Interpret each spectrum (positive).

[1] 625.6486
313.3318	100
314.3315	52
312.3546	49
Best ion formula, uncertain: C40H83N2O2+. What was isolated is the M+2 isotope of that ion. Observed at 38.8 min.

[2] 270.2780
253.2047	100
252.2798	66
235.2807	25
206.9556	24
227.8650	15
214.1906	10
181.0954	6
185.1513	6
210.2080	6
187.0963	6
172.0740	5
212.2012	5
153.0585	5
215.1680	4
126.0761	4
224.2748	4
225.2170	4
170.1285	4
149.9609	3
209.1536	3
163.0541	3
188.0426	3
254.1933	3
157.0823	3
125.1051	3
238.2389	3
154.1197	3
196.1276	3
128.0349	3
Best ion formula, uncertain: C17H36NO+. A better scan would help confirm this. Much of the strong signal is not assigned to this ion. Observed at 38.8 min.

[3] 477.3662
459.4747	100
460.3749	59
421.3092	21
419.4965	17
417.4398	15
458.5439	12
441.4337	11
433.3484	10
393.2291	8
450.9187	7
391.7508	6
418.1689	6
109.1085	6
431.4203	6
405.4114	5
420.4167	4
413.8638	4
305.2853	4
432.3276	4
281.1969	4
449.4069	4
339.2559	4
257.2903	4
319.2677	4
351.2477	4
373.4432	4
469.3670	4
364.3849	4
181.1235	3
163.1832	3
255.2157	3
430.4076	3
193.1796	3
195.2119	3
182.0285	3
Best ion formula, uncertain: C28H49N2O4+. A better scan would help confirm this. Observed at 39.0 min.

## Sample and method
Organism or sample type: Homo sapiens
Instrument: LTQ Orbitrap Velos
Study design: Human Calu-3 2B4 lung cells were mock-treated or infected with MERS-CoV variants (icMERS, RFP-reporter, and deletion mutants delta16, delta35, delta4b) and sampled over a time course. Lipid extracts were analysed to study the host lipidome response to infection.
Sample metadata: time: 18 hours; method: lipidomics, positive mode; material: Calu-3 2B4 cells; treatment: MERS-CoV delta16 mutant infection
Study: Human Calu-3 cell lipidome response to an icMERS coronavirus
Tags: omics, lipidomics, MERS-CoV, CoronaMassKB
